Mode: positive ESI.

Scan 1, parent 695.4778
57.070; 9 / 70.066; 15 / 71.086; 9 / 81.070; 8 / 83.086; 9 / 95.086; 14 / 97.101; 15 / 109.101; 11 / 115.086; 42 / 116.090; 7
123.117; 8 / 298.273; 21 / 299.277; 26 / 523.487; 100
Ion formula probably C36H68N2NaO9+. This ion alone may not settle the call. tR 1617 s.

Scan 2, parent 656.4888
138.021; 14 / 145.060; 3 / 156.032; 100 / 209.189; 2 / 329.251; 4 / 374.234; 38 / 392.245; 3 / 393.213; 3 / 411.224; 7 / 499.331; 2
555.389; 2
Candidate ion formulas, none certain: C37H70NO6S+ 0.40. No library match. tR 1618 s.

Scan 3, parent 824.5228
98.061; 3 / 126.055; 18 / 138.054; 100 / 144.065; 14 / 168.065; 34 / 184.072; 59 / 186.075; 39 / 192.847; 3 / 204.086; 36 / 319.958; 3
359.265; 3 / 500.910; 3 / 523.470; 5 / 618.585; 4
By mass alone: 144.065 C6H10NO3+, 126.055 C6H8NO2+. No formula scored well. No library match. tR 1618 s.

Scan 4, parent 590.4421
55.055; 20 "C4H7+" / 57.070; 17 "C4H9+" / 67.055; 37 "C5H7+" / 69.070; 54 "C5H9+" / 81.070; 59 "C6H9+" / 83.086; 46 "C6H11+" / 95.086; 57 "C7H11+" / 97.101; 38 "C7H13+" / 109.101; 29 "C8H13+" / 121.101; 29 "C9H13+"
123.117; 16 "C9H15+" / 135.116; 27 "C10H15+" / 250.252; 66 "C17H32N+" / 332.224; 100 "C17H34NO3S+"
C32H64NO6S+; most likely C32H63NO6S as [M+H]+. No structure assigned. (p = 0.76). tR 1620 s.

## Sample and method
Organism or sample type: Arcticibacterium luteifluviistationis
Mass spectrometer: Q Exactive Plus
Preparation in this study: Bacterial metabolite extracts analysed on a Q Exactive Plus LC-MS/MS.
Material: bacterial metabolite extract
Setting: Wadden Sea isolate
Dataset: microbeMASST submission MPI Bremen
Keywords: Bacteria, Metabolite extract
MassIVE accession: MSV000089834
